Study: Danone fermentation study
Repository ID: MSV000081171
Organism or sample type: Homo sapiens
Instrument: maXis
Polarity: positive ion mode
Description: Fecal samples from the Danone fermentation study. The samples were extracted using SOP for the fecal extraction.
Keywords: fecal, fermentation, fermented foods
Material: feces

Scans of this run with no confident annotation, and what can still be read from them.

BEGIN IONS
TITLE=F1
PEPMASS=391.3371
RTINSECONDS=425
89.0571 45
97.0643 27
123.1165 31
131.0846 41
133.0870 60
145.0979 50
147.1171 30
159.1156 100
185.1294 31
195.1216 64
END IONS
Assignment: Small ions: 147.1171 C11H15+, 131.0846 C10H11+, 123.1165 C9H15+.

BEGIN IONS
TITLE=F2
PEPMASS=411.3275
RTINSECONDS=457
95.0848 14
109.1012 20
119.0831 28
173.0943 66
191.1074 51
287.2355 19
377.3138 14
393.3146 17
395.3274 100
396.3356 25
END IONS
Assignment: Small ions: 109.1012 C8H13+, 95.0848 C7H11+.

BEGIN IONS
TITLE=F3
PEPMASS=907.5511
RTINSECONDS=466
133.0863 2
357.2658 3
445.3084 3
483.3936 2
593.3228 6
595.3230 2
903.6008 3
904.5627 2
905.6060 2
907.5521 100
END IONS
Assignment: Small ions: 133.0863 C6H13O3+.

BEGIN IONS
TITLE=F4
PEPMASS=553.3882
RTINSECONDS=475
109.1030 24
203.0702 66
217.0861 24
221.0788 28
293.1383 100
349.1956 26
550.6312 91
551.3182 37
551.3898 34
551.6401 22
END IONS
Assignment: Unknown.

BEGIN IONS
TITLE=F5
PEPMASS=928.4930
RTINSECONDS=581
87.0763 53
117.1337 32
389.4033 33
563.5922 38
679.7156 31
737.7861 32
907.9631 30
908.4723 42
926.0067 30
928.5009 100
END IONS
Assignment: Unassigned.
